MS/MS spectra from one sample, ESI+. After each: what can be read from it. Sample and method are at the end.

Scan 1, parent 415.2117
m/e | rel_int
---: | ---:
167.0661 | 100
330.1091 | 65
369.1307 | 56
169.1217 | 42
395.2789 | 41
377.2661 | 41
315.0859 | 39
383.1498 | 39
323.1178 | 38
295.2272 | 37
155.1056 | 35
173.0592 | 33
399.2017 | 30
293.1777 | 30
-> Composition C24H31O6+; not identified further. This ion alone may not settle the call. Much of the strong signal is not assigned to this ion. Observed at 3.6 min.

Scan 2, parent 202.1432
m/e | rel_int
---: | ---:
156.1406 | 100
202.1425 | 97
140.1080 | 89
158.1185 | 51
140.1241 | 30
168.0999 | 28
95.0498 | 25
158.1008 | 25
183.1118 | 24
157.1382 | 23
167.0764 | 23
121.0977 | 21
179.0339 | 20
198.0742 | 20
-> Best ion formula, uncertain: C10H20NO3+. Observed at 2.1 min.

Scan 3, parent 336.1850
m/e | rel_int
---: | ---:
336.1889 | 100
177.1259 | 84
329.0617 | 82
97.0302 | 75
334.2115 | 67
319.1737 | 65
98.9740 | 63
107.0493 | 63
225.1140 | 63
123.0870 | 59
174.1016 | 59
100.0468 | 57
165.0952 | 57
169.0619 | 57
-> Small ions: 97.0302 C5H5O2+. Observed at 3.8 min.

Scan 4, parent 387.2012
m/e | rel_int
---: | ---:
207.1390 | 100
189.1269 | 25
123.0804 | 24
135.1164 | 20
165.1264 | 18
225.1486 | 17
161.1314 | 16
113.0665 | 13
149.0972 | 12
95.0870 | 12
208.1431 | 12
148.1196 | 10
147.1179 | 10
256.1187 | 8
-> C19H31O8+; most likely C19H30O8 as [M+H]+. No structure assigned. Confidence 0.81. Observed at 2.4 min.
Ranked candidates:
Citroside A, CC(=O)C=C=C1C(C)(C)CC(O)CC1(C)OC1OC(CO)C(O)C(O)C1O as [M+H]+, p=0.12
Pisumionoside, CC(=O)C=CC1(O)C(C)(C)CC(OC2OC(CO)C(O)C(O)C2O)CC1(C)O as [M+H-H2O]+, p=0.04
Apocynoside I, CC(O)C=CC1C(COC2OC(CO)C(O)C(O)C2O)=CC(=O)CC1(C)C as [M+H]+, p=0.03
other, p=0.81
Fragment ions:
95.0870 = C7H11+
123.0804 = C8H11O+
135.1164 = C10H15+
147.1179 = C11H15+
149.0972 = C10H13O+
161.1314 = C12H17+
165.1264 = C11H17O+
189.1269 = C13H17O+
207.1390 = C13H19O2+
225.1486 = C13H21O3+

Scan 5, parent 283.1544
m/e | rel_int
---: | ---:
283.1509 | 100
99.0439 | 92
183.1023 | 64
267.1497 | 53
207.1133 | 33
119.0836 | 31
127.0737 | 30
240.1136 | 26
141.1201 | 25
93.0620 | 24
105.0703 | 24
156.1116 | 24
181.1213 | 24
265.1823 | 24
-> Best ion formula, uncertain: C15H23O5+. Observed at 3.1 min.

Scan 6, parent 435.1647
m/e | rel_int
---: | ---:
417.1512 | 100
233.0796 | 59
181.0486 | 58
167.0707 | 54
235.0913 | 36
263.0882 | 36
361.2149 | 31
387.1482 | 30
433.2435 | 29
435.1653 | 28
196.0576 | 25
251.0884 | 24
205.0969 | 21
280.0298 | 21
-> Best ion formula, uncertain: C22H27O9+. This scan alone may not settle the call. Much of the strong signal is not assigned to this ion. Observed at 2.9 min.

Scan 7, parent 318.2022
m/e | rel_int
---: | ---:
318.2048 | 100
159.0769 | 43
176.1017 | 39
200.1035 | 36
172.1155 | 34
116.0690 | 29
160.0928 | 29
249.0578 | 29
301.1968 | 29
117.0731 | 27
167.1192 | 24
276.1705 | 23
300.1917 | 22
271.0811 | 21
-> Neutral losses: H2O to 300.1917. Candidate ion formulas, none certain: C14H28N3O5+ (56% of fragment height). The first would be C14H27N3O5 as [M+H]+. Assuming C14H28N3O5+: main product ions: 300.1917 C14H26N3O4+, 200.1035 C8H14N3O3+, 176.1017 C6H14N3O3+, 167.1192 C9H15N2O+, 159.0769 C6H11N2O3+, 116.0690 C5H10NO2+. Observed at 2.1 min.

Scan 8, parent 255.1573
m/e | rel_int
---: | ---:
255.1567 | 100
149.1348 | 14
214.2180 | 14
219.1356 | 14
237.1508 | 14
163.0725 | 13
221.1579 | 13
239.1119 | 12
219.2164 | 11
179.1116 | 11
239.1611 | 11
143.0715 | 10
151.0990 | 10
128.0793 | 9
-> Composition C12H24NaO4+; not identified further. This ion alone may not settle the call. Observed at 3.6 min.

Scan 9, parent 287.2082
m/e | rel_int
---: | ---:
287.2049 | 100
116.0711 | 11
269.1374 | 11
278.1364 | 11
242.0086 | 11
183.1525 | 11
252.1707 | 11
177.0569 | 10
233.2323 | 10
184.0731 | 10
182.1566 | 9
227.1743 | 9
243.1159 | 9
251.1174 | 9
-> Neutral losses: H2O + NH3 to 252.1707. Small ions: 116.0711 C5H10NO2+. Observed at 1.6 min.

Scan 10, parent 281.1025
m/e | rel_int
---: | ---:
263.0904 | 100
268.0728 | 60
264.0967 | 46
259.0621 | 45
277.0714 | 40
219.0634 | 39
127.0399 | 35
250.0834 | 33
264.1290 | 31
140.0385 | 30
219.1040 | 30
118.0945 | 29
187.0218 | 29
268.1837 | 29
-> Neutral losses: H2O to 263.0904. Observed at 2.3 min.

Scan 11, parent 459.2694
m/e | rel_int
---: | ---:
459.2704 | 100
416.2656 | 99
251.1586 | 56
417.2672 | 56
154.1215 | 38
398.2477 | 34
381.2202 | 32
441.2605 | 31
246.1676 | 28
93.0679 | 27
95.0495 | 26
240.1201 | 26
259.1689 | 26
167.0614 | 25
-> Neutral losses: H2O to 441.2605, HNCO to 416.2656, C6H6 to 381.2202. Observed at 3.9 min.

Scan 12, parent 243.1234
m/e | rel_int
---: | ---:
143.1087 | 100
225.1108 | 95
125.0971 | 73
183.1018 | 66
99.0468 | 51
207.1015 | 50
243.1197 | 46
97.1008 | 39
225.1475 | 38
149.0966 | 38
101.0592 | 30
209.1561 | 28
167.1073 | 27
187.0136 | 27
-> Neutral losses: 2 H2O to 207.1015, C2H4O2 to 183.1018. Small ions: 97.1008 C7H13+. Observed at 2.9 min.

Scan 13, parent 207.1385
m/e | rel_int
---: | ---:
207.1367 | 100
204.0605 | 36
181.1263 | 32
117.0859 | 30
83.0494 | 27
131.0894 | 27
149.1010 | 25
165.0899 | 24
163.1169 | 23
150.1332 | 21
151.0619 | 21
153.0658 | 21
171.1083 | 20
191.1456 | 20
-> Best ion formula, uncertain: C13H19O2+. This scan alone may not settle the call. Much of the strong signal is not assigned to this ion. Observed at 2.5 min.

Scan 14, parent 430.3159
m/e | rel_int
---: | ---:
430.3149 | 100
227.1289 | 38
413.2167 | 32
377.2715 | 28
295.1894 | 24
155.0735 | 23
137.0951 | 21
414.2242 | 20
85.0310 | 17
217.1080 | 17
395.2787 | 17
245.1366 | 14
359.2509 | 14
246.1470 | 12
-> Neutral losses: H2O + NH3 to 395.2787. Observed at 4.1 min.

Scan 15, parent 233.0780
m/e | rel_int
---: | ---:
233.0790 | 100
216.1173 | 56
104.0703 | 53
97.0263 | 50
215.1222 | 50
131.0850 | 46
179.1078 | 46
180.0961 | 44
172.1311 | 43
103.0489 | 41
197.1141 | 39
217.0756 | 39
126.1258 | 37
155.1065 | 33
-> Best ion formula, uncertain: C11H14NaO4+. This ion alone may not settle the call. Much of the strong signal is not assigned to this ion. Observed at 2.1 min.

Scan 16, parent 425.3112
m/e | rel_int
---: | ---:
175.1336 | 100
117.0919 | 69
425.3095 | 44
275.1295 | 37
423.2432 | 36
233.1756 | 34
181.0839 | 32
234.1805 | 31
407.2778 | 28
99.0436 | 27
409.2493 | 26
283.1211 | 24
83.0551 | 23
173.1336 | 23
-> Likely PPG (7), CC(O)COC(C)COC(C)COC(C)COC(C)COC(C)COC(C)CO (C21H44O8, [M+H]+). Observed at 4.1 min.

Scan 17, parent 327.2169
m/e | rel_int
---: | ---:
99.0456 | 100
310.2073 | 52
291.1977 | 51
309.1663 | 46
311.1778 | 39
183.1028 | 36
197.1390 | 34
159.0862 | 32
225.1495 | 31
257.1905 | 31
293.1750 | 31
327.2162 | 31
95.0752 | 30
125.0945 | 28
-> Best ion formula, uncertain: C18H31O5+. This scan alone may not settle the call. Observed at 3.4 min.

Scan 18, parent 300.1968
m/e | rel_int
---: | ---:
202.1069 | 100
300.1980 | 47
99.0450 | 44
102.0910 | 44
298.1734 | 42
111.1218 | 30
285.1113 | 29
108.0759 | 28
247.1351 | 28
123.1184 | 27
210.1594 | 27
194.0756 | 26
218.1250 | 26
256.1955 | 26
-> Small ions: 123.1184 C9H15+. Observed at 2.5 min.

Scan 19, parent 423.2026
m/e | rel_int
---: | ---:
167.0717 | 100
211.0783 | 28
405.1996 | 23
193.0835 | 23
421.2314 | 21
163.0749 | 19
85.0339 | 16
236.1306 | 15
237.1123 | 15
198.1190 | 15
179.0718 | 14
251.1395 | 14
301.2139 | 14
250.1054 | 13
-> Best ion formula, uncertain: C22H31O8+. This scan alone may not settle the call. Much of the strong signal is not assigned to this ion. Observed at 2.9 min.

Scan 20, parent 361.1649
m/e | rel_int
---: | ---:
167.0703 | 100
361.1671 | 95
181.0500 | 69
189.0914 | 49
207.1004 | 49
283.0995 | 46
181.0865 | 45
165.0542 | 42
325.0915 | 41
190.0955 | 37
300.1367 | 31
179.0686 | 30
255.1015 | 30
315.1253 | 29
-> C20H25O6+; most likely C20H24O6 as [M+H]+. No structure assigned. Confidence 0.83. Observed at 2.9 min.
Fragment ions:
165.0542 = C9H9O3+
167.0703 = C9H11O3+
179.0686 = C10H11O3+
181.0500 = C9H9O4+
181.0865 = C10H13O3+
189.0914 = C12H13O2+
207.1004 = C12H15O3+
255.1015 = C16H15O3+
283.0995 = C17H15O4+ loss of C3H10O2
315.1253 = C18H19O5+ loss of C2H6O
361.1671 = precursor

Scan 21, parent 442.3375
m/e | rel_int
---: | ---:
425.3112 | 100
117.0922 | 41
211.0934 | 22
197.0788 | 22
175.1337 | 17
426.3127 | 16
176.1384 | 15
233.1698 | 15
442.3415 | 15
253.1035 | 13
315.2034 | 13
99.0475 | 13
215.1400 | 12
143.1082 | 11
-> Best ion formula, uncertain: C21H48NO8+. This ion alone may not settle the call. Confidence 0.81. Observed at 4.1 min.
Fragment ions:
117.0922 = C6H13O2+
143.1082 = C8H15O2+
175.1337 = C9H19O3+
197.0788 = C10H13O4+
425.3112 = C21H45O8+ loss of NH3
442.3415 = precursor

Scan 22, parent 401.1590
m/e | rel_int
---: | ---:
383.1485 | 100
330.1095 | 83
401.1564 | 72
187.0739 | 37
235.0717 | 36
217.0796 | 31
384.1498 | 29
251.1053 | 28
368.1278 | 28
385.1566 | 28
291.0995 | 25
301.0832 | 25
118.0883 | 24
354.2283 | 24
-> Best ion formula, uncertain: C22H25O7+. This scan alone may not settle the call. Confidence 0.72. Observed at 2.7 min.
Fragment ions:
187.0739 = C12H11O2+
251.1053 = C17H15O2+
291.0995 = C19H15O3+
301.0832 = C20H13O3+
383.1485 = C22H23O6+ loss of H2O
401.1564 = precursor

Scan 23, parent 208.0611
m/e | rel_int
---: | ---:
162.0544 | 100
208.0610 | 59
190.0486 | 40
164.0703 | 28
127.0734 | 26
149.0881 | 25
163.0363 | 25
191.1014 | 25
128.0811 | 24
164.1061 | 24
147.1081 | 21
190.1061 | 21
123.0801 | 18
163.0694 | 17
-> Best ion formula, uncertain: C10H10NO4+. Observed at 2.0 min.

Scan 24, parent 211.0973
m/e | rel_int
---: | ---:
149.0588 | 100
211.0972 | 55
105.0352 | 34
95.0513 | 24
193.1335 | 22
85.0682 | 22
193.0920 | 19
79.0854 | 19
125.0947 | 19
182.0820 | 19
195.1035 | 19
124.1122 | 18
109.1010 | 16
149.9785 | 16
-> Composition C11H15O4+; not identified further. This scan alone may not settle the call. Observed at 1.8 min.

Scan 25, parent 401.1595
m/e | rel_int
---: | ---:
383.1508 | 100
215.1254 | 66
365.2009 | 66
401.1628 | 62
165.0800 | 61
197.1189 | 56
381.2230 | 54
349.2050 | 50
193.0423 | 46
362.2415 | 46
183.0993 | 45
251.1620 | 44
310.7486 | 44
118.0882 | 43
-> Best ion formula, uncertain: C22H25O7+. This scan alone may not settle the call. Much of the strong signal is not assigned to this ion. Observed at 3.8 min.

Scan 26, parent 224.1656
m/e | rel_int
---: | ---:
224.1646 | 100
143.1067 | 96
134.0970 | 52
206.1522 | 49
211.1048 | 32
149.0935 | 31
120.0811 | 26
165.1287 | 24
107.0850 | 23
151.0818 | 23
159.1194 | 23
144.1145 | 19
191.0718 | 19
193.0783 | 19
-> Best ion formula, uncertain: C13H22NO2+. Confidence 0.66. Observed at 4.0 min.
Ranked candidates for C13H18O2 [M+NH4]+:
CC1=CCC2(O1)C(C)=CC(=O)CC2(C)C, p=0.23
other, p=0.77
Fragment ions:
107.0850 = C8H11+
120.0811 = C8H10N+
134.0970 = C9H12N+ loss of C4H10O2
143.1067 = C8H15O2+ loss of C5H7N
165.1287 = C11H17O+ loss of C2H5NO
206.1522 = C13H20NO+ loss of H2O
224.1646 = precursor

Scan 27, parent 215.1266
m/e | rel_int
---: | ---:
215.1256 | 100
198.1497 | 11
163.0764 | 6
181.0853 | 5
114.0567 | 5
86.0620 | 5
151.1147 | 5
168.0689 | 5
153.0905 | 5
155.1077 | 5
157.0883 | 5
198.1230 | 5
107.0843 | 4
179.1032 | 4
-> Best ion formula, uncertain: C11H19O4+. This scan alone may not settle the call. Observed at 2.3 min.

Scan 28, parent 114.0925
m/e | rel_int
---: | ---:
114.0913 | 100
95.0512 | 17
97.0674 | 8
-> Composition C6H12NO+; not identified further. This scan alone may not settle the call. Observed at 1.0 min.

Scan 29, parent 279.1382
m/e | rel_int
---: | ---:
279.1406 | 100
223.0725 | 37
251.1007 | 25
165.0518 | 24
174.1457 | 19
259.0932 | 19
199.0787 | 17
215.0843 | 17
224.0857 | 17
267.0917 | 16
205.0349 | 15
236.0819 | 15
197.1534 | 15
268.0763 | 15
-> Best ion formula, uncertain: C19H19O2+. This ion alone may not settle the call. Much of the strong signal is not assigned to this ion. Observed at 3.3 min.

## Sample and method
Sample origin: Homo sapiens
Mass spectrometer: maXis
Clinical group: healthy
Method: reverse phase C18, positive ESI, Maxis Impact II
Material: skin swab, armpit
Time: Week 11
Title: Lululemon clothes study
MassIVE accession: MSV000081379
